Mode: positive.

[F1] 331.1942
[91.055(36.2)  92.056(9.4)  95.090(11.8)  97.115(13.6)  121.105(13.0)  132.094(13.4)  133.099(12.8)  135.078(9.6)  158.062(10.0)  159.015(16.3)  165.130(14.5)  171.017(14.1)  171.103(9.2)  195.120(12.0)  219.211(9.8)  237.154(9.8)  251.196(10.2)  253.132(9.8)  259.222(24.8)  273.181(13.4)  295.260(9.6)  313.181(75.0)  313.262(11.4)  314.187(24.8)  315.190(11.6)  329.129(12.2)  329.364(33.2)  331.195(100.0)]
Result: No annotation. RT = 5.7 min

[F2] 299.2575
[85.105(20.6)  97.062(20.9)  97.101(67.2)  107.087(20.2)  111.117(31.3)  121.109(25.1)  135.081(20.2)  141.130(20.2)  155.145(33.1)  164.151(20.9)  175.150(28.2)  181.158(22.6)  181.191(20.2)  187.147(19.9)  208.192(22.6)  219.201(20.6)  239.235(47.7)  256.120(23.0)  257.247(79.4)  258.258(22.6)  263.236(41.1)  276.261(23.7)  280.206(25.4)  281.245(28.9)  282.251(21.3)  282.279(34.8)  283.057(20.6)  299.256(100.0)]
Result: Best ion formula, uncertain: C18H35O3+. Some main peaks are unassigned, so the spectrum may be mixed. RT = 5.7 min

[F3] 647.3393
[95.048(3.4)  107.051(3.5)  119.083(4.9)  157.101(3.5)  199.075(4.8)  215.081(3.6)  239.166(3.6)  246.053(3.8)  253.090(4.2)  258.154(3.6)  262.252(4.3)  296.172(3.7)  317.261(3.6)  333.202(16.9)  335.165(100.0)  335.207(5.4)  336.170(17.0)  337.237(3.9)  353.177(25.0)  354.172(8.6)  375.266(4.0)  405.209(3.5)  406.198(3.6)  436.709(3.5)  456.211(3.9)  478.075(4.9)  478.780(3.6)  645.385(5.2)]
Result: Best ion formula, uncertain: C33H52NaO11+. This ion alone may not settle the call. Estimated probability 0.65. RT = 5.7 min.
Annotated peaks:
- m/z 199.075 C13H11O2+
- m/z 253.090 C9H17O8+
- m/z 333.202 C18H30NaO4+
- m/z 335.165 C22H23O3+
- m/z 353.177 C22H25O4+
- m/z 375.266 C25H36NaO+

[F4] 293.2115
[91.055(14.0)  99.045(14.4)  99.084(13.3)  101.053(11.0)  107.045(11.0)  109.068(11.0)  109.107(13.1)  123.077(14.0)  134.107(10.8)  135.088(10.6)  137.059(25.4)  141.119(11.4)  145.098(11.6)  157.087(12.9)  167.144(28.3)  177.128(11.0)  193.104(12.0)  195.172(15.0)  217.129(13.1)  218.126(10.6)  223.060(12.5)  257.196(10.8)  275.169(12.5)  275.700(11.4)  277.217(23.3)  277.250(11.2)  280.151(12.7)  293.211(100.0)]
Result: Best ion formula, uncertain: C18H29O3+. RT = 5.7 min

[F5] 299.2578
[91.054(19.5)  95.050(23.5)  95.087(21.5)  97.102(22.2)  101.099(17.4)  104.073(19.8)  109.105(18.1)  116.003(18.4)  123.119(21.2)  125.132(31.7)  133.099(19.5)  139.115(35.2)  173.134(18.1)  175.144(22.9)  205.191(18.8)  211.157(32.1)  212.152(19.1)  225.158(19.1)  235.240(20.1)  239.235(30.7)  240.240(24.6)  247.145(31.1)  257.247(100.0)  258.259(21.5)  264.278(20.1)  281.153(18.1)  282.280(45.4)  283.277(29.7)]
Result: Composition C18H35O3+; not identified further. Some main peaks are unassigned, so the spectrum may be mixed. RT = 5.7 min

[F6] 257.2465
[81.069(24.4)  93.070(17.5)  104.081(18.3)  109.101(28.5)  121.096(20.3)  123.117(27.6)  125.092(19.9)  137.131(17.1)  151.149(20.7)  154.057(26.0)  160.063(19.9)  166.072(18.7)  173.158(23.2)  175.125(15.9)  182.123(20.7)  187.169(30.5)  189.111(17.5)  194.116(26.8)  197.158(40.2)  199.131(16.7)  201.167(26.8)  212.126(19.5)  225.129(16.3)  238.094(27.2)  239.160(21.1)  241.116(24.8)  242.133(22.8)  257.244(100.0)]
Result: No annotation. RT = 5.7 min

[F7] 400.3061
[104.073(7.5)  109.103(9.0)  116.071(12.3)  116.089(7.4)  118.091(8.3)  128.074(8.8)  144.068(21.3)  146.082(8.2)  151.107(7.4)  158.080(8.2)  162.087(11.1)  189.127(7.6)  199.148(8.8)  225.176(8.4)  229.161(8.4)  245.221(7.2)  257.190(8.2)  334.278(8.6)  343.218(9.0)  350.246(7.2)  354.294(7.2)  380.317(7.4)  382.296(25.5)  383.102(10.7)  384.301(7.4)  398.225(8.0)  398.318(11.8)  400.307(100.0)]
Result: Best ion formula, uncertain: C22H42NO5+. RT = 5.7 min

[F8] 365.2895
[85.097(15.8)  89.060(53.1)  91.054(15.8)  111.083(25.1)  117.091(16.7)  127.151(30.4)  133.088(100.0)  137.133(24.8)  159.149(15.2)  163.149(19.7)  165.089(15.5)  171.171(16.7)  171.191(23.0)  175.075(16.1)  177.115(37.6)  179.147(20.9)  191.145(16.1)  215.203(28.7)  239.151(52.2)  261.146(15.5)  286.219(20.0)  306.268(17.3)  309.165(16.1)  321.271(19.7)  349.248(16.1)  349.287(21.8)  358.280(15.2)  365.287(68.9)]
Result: Likely formula C19H40O6 ([M+H]+, ion C19H41O6+). Some main peaks are unassigned, so the spectrum may be mixed. RT = 5.8 min

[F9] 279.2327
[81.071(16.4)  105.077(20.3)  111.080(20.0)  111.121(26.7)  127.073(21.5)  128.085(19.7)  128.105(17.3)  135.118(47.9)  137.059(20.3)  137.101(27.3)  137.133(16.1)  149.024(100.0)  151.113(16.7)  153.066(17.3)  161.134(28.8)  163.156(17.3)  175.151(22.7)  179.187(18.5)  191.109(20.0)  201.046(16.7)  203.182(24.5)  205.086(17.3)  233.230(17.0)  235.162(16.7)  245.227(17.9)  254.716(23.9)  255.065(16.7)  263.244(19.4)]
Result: Best ion formula, uncertain: C18H31O2+. Some main peaks are unassigned, so the spectrum may be mixed. RT = 5.8 min

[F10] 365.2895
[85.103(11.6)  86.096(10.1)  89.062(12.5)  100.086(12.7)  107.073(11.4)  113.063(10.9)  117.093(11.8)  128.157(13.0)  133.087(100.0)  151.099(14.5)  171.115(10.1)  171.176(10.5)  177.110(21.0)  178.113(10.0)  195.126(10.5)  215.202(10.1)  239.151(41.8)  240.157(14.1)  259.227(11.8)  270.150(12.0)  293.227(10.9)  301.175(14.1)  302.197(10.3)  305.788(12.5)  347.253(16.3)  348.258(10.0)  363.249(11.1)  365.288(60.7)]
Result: Small ions: 86.096 C5H12N+. RT = 5.8 min

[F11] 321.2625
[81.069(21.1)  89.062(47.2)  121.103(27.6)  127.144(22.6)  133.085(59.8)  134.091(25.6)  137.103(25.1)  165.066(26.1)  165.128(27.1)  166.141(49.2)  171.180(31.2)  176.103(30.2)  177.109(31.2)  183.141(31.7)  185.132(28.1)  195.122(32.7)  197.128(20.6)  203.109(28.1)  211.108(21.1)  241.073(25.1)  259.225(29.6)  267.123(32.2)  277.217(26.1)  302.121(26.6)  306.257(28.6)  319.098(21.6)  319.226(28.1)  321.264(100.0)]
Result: Best ion formula, uncertain: C17H37O5+. This scan alone may not settle the call. Some main peaks are unassigned, so the spectrum may be mixed. RT = 5.8 min

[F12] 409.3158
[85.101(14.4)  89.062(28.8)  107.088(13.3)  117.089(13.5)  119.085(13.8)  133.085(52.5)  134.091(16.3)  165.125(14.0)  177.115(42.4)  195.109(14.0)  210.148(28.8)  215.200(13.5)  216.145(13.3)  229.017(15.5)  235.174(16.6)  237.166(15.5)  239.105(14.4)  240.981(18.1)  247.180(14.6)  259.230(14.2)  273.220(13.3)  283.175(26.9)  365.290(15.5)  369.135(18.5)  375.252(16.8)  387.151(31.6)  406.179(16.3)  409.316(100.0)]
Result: Best ion formula, uncertain: C21H45O7+. Some main peaks are unassigned, so the spectrum may be mixed. RT = 5.8 min

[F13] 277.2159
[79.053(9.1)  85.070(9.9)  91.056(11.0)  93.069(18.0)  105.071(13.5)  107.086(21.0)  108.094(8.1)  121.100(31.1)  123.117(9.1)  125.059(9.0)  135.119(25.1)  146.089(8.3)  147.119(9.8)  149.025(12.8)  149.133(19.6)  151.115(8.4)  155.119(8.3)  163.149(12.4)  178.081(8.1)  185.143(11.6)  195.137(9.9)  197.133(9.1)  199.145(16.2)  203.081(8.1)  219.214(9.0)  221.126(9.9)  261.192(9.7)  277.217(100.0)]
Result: Composition C18H29O2+; not identified further. RT = 5.8 min

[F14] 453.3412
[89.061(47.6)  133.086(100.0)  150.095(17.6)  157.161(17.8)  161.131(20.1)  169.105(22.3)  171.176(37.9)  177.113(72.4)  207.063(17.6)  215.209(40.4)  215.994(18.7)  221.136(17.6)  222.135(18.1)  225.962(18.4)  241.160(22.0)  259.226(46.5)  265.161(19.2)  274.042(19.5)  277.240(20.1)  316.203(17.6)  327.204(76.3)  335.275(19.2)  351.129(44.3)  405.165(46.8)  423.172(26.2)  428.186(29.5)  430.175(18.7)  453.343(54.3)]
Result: Best ion formula, uncertain: C23H49O8+. This scan alone may not settle the call. Some main peaks are unassigned, so the spectrum may be mixed. RT = 5.8 min

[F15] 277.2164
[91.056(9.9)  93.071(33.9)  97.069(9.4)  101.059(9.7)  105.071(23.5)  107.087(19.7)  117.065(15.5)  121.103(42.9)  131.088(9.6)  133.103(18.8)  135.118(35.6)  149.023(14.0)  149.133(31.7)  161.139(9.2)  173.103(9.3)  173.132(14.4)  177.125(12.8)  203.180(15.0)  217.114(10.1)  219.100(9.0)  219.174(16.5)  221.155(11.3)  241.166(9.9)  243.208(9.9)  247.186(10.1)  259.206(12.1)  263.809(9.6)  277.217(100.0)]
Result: Composition C18H29O2+; not identified further. This scan alone may not settle the call. RT = 5.8 min

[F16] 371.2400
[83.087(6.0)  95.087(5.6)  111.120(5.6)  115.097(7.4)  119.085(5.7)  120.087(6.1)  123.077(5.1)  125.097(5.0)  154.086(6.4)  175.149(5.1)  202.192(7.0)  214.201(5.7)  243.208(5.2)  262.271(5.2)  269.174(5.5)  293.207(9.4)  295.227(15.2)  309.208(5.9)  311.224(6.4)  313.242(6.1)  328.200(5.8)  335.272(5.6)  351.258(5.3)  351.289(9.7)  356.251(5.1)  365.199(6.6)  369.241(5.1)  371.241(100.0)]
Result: Best ion formula, uncertain: C18H36NaO6+. This ion alone may not settle the call. RT = 5.8 min

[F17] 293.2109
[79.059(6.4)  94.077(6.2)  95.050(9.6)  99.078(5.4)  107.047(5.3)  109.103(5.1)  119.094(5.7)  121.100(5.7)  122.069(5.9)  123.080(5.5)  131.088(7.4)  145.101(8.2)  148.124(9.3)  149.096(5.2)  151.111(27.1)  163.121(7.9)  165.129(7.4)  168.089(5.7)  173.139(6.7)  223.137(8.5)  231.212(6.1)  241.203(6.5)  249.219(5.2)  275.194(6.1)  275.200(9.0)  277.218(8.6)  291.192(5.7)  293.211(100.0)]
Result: Likely formula C18H28O3 ([M+H]+, ion C18H29O3+). RT = 5.8 min

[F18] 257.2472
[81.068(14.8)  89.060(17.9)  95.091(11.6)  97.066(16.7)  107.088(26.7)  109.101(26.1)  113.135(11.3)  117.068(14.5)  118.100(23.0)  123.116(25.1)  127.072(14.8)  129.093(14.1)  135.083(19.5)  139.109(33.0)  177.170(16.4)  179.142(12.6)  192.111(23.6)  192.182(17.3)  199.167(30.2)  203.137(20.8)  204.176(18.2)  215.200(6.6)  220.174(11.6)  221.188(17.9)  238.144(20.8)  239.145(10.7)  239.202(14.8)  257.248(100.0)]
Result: Best ion formula, uncertain: C16H33O2+. Some main peaks are unassigned, so the spectrum may be mixed. RT = 5.8 min

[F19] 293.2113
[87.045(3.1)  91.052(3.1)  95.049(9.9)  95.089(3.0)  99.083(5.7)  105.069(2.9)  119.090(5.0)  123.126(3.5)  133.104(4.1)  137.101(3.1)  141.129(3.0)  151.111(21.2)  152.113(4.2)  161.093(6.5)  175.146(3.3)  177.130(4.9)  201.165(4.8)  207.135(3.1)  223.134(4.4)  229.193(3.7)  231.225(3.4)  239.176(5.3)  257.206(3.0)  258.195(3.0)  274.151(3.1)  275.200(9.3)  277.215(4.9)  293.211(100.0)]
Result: Composition C18H29O3+; not identified further. RT = 5.8 min

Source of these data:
Source: Homo sapiens
Acquired on: maXis
Preparation in this study: Swab samples extracted and analysed by LC-MS/MS on a maXis QTOF instrument; samples run in 96-well plates.
Material: skin of right hand
Project: Amazon skin and environmental samples
Tags: Amazon, skin, environment
